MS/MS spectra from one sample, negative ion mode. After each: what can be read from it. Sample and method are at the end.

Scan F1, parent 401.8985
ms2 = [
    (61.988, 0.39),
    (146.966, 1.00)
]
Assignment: Reads as salt cluster ion (N5O15Na4-).

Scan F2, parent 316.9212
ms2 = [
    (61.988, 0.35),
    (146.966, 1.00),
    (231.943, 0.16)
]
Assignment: Reads as inorganic or metal-containing ion. This scan alone may not settle the call.

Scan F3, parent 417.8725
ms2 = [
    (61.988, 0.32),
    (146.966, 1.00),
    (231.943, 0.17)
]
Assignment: Reads as salt cluster ion (N5O15Na3K-).

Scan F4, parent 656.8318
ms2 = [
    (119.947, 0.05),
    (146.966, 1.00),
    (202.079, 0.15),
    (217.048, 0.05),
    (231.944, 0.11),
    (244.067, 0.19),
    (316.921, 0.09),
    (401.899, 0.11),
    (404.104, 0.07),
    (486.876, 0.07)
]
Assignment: Reads as inorganic or metal-containing ion.

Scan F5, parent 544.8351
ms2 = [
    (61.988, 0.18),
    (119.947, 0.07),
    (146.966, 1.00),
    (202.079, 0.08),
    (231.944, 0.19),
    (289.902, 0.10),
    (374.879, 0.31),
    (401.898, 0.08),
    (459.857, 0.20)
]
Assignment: Reads as inorganic or metal-containing ion.

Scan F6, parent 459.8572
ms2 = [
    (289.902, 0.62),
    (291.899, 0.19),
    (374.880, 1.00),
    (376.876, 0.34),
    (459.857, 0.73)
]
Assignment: Reads as inorganic or metal-containing ion.

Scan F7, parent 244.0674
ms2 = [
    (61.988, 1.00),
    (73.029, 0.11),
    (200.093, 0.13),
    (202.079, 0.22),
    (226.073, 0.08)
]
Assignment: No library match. Formula candidates: C6H14NO9- (54% of fragment height).

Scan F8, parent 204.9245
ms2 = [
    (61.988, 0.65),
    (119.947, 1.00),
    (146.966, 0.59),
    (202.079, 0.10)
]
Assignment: Reads as inorganic or metal-containing ion.
